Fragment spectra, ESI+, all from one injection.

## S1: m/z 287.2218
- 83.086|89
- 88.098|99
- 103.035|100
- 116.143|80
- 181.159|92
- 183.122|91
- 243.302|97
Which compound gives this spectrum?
Ion formula probably C16H31O4+. Some main peaks are unassigned, so the spectrum may be mixed. Retention 3.1 min. Energy setting: 25.

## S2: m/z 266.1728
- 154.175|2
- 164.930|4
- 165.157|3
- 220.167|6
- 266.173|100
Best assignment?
Ion formula C13H25NNaO3+; adduct and structure open. Another ion of the same compound would help confirm this. Retention 3.2 min. Energy setting: 25.

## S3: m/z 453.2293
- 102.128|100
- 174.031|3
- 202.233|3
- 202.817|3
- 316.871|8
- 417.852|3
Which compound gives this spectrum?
By mass alone: 102.128 C6H16N+. Formula candidates: C28H29N4O2+ (59% of fragment height). Retention 3.4 min. Energy setting: 25.

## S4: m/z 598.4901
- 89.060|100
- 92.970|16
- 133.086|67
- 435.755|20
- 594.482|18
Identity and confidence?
Ion formula probably C31H68NO9+. (p = 0.53). Retention 3.0 min. Energy setting: 25.
Structure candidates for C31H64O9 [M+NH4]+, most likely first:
CCCCCCCCCCCCCCCOCCOCCOCCOCCOCCOCCOCCOCCO 24%
not listed 76%

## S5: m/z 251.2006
- 81.070|16 [C6H9+]
- 93.071|10 [C7H9+]
- 95.086|21 [C7H11+]
- 99.081|15 [C6H11O+]
- 99.098|8
- 109.102|12 [C8H13+]
- 113.096|11 [C7H13O+]
- 119.086|23 [C9H11+]
- 121.102|23 [C9H13+]
- 123.117|12 [C9H15+]
- 133.101|23 [C10H13+]
- 135.081|25 [C9H11O+]
- 135.117|13 [C10H15+]
- 141.128|16 [C9H17O+]
- 147.117|17 [C11H15+]
- 149.132|18
- 159.117|14
- 161.133|11 [C12H17+ (C4H10O2 lost)]
- 212.106|9
- 215.180|36 [C16H23+ (2 H2O lost)]
- 221.997|9
- 223.978|36
- 225.123|9
- 229.158|9
- 233.190|38 [C16H25O+ (H2O lost)]
- 241.987|90
- 251.202|100 [C16H27O2+ precursor]
Best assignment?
Ion formula C16H27O2+; adduct and structure open. (p = 0.91). Retention 3.3 min. Energy setting: 25.

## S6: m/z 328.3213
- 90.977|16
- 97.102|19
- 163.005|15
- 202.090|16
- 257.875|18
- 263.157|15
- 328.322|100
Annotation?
Ion formula C20H42NO2+; adduct and structure open. Retention 3.4 min. Energy setting: 25.

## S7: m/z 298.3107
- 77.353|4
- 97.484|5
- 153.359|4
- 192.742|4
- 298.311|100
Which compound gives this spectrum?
Ion formula probably C19H40NO+. This scan alone may not settle the call. Retention 3.5 min. Energy setting: 25.

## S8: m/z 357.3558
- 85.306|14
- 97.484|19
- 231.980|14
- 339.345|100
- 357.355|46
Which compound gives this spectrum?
Ion formula C22H46NO2+; adduct and structure open. What was isolated is the M+1 isotope of that ion. Retention 3.0 min. Energy setting: 25.

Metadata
Organism: Homo sapiens
Mass spectrometer: Thermo Q Exactive Orbitrap
Sample: a blank or control run
Material: renal cancer cells
Method: positive ion mode
Medium: DMEM with 10% fetal bovine serum
Extract: methanol-chloroform lipid extraction
Genotype: control shRNA (shNC)
Strain: RCC4
Title: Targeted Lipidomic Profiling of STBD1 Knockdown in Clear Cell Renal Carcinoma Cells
